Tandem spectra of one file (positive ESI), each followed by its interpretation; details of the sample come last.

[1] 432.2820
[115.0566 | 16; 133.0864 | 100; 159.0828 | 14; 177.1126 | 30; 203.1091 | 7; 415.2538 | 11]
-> Best ion formula, uncertain: C18H42NO10+. This ion alone may not settle the call. RT 2.4 min.

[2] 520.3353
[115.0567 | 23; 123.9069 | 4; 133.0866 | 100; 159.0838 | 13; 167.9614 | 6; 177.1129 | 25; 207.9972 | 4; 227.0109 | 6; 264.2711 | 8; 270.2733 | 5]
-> [M+NH4]+ of C22H46O12, probably undecaethylene glycol, OCCOCCOCCOCCOCCOCCOCCOCCOCCOCCOCCO. This scan alone may not settle the call. RT 2.5 min.
Structure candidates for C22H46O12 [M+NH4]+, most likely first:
undecaethylene glycol, OCCOCCOCCOCCOCCOCCOCCOCCOCCOCCOCCO 72%
CCOC(O)COCCOCCOCCOCCOCCOCCOCCOCCOCCO 6%
something else 22%

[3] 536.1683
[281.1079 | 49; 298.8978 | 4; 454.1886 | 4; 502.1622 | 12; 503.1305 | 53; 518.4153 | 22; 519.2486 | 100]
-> Reads as siloxane background ion. This scan alone may not settle the call. RT 2.2 min.

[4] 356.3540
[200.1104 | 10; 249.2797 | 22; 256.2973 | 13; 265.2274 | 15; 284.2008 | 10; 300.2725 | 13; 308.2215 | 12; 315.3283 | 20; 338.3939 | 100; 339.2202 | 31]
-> Best ion formula, uncertain: C22H46NO2+. Much of the strong signal is not assigned to this ion. RT 1.6 min.

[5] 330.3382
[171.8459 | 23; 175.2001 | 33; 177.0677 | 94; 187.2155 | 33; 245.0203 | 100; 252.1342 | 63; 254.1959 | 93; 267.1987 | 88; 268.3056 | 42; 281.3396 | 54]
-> Best ion formula, uncertain: C20H44NO2+. Much of the strong signal is not assigned to this ion. RT 1.3 min.

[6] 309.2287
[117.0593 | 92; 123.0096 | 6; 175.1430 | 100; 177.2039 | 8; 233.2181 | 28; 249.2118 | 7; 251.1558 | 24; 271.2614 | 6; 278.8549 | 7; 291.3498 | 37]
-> Best ion formula, uncertain: C15H33O6+. This scan alone may not settle the call. Much of the strong signal is not assigned to this ion. RT 3.0 min.

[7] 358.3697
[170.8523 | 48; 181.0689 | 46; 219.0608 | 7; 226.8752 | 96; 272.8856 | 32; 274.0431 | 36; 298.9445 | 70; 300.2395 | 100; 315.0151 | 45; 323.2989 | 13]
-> Best ion formula, uncertain: C22H48NO2+. Much of the strong signal is not assigned to this ion. RT 1.1 min.

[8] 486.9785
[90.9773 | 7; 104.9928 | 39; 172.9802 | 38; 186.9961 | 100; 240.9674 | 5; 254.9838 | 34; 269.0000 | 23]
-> Reads as salt cluster ion (C10H12O10F3Na6+). RT 2.7 min.

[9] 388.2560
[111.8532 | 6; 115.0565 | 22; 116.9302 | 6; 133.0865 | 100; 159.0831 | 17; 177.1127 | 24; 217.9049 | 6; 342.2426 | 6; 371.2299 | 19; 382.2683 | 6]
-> Precursor loses NH3 to 371.2299. [M+NH4]+ of C16H34O9, probably Octaethylene glycol, OCCOCCOCCOCCOCCOCCOCCOCCO. RT 2.5 min.
Structure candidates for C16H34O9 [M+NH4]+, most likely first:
Octaethylene glycol, OCCOCCOCCOCCOCCOCCOCCOCCO 78%
something else 22%

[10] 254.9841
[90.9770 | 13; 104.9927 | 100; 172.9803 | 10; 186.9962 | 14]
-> Reads as salt cluster ion (C5H7O6Na4+). RT 2.6 min.

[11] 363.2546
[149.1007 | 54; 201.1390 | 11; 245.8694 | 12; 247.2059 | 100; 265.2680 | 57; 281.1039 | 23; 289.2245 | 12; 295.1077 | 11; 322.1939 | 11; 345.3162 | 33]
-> Best ion formula, uncertain: C22H35O4+. Much of the strong signal is not assigned to this ion. RT 1.8 min.

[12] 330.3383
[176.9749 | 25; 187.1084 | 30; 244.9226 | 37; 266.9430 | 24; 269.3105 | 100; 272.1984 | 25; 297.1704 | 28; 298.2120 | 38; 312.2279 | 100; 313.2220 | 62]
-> Best ion formula, uncertain: C20H44NO2+. Much of the strong signal is not assigned to this ion. RT 3.0 min.

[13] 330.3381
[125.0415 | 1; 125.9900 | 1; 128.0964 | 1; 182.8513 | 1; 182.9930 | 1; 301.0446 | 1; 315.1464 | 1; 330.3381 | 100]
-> Best ion formula, uncertain: C20H44NO2+. RT 1.8 min.

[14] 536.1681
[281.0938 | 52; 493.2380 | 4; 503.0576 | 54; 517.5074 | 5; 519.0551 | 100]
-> Reads as siloxane background ion. This scan alone may not settle the call. RT 1.8 min.

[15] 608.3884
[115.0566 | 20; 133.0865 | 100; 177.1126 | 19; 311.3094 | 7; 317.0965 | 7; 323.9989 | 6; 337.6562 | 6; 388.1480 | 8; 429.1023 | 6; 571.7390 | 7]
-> [M+NH4]+ of C26H54O14, probably HO-PEG13-OH, OCCOCCOCCOCCOCCOCCOCCOCCOCCOCCOCCOCCOCCO. Class: Organooxygen compounds. RT 2.5 min.
Structure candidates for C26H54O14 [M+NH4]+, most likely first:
HO-PEG13-OH, OCCOCCOCCOCCOCCOCCOCCOCCOCCOCCOCCOCCOCCO 78%
something else 22%

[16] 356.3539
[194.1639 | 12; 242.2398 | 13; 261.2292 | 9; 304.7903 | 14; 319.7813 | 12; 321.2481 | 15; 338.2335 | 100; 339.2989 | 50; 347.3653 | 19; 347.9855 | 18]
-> Best ion formula, uncertain: C22H46NO2+. Much of the strong signal is not assigned to this ion. RT 2.4 min.

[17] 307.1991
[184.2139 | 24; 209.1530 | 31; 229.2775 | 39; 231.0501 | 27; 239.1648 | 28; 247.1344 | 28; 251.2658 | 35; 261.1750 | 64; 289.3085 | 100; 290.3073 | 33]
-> No formula scored well. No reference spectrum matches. RT 2.8 min.

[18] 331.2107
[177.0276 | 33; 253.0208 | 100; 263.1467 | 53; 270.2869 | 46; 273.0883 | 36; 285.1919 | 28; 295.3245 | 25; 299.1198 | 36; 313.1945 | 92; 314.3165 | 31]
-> Best ion formula, uncertain: C15H32NaO6+. This ion alone may not settle the call. Much of the strong signal is not assigned to this ion. RT 3.0 min.

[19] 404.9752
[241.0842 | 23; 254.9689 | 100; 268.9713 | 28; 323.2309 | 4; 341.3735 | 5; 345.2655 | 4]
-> Reads as salt cluster ion (C8H9O8F3Na5+). This scan alone may not settle the call. RT 2.8 min.

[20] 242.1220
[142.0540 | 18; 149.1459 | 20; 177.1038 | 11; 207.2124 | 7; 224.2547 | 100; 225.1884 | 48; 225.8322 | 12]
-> Best ion formula, uncertain: C12H20NO2S+. This scan alone may not settle the call. Much of the strong signal is not assigned to this ion. RT 1.7 min.

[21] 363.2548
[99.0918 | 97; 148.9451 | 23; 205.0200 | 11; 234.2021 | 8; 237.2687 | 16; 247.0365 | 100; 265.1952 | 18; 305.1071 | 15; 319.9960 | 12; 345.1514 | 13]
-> Best ion formula, uncertain: C22H35O4+. This scan alone may not settle the call. Much of the strong signal is not assigned to this ion. RT 1.4 min.

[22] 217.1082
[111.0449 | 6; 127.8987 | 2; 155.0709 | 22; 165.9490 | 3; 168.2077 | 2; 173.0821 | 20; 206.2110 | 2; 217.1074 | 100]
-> Best ion formula, uncertain: C10H17O5+. This spectrum alone may not be enough to confirm it. RT 2.1 min.
Structure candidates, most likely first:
bis(2-hydroxyethyl) hexanedioate, O=C(CCCCC(=O)OCCO)OCCO as [M+H-H2O]+ 6%
Lactone G (AA-DEG), O=C1CCCCC(=O)OCCOCCO1 as [M+H]+ 6%
6-[2-(2-hydroxyethoxy)ethoxy]-6-oxohexanoic acid, O=C(O)CCCCC(=O)OCCOCCO as [M+H-H2O]+ 4%
something else 84%

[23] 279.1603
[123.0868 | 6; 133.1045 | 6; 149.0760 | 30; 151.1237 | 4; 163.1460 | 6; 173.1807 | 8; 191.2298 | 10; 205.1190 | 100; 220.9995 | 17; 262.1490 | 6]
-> Best ion formula, uncertain: C16H23O4+. This scan alone may not settle the call. Much of the strong signal is not assigned to this ion. RT 1.4 min.

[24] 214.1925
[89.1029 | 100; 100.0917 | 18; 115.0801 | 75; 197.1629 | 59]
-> Best ion formula, uncertain: C11H24N3O+. This scan alone may not settle the call. Much of the strong signal is not assigned to this ion. RT 2.9 min.

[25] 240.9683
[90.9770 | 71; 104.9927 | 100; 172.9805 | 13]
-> Reads as salt cluster ion (C4H5O6Na4+). RT 2.7 min.

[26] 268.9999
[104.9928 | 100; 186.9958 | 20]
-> Reads as salt cluster ion (C6H9O6Na4+). RT 2.8 min.

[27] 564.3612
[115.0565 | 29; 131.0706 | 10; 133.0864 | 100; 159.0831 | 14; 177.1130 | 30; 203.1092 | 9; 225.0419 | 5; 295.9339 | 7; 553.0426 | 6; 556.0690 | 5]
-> [M+NH4]+ of C24H50O13, probably dodecaethylene glycol, OCCOCCOCCOCCOCCOCCOCCOCCOCCOCCOCCOCCO. This scan alone may not settle the call. RT 2.5 min.
Structure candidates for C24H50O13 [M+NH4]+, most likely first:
dodecaethylene glycol, OCCOCCOCCOCCOCCOCCOCCOCCOCCOCCOCCOCCO 72%
OCCOCCOCCOCCOCCOCCCCOCCOCCOCCOCCOCCOO 3%
something else 25%

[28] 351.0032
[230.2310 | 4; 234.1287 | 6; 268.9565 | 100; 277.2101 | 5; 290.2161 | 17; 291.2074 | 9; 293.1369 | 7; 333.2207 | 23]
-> Reads as salt cluster ion (C8H12O8Na5+). This scan alone may not settle the call. RT 2.8 min.

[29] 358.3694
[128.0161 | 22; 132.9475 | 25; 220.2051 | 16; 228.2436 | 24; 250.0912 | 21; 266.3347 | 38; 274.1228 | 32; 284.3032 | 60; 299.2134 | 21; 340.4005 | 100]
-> Best ion formula, uncertain: C22H48NO2+. Much of the strong signal is not assigned to this ion. RT 1.5 min.

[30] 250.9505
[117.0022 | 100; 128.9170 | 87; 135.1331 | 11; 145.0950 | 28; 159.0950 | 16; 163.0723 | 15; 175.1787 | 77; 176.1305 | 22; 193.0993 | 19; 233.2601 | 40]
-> Best ion formula, uncertain: C7H2Cl2N4NaO+. This scan alone may not settle the call. Much of the strong signal is not assigned to this ion. RT 2.9 min.

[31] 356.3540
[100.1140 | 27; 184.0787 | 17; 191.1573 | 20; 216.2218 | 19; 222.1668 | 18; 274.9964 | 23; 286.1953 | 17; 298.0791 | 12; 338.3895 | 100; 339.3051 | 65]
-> Best ion formula, uncertain: C22H46NO2+. Much of the strong signal is not assigned to this ion. RT 2.9 min.

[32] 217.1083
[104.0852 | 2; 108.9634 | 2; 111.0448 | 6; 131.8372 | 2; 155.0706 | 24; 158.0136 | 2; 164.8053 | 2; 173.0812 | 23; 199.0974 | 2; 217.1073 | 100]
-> Precursor loses H2O to 199.0974. By mass alone: 155.0706 C8H11O3+, 111.0448 C6H7O2+. Ranked ion formulas (unconfirmed): C10H17O5+ (score 0.81, explains 65%). Top candidate: [M+H]+ of C10H16O5. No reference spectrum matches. RT 1.2 min.

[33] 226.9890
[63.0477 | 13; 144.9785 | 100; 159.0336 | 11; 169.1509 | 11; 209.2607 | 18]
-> Reads as inorganic or metal-containing ion. This scan alone may not settle the call. RT 2.7 min.

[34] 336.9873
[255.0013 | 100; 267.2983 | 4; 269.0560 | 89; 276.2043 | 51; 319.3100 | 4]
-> Reads as inorganic or metal-containing ion. This scan alone may not settle the call. RT 2.7 min.

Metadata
Sample origin: Homo sapiens
MS platform: LTQ Orbitrap Velos
Preparation in this study: Bligh-Dyer chloroform/methanol/water extraction with internal standards; reverse-phase CSH C18 LC-MS/MS on Velos Orbitrap, positive mode, 34 min gradient.
Sample metadata: strain: HEK293T; time: 48 h; material: cells
Study: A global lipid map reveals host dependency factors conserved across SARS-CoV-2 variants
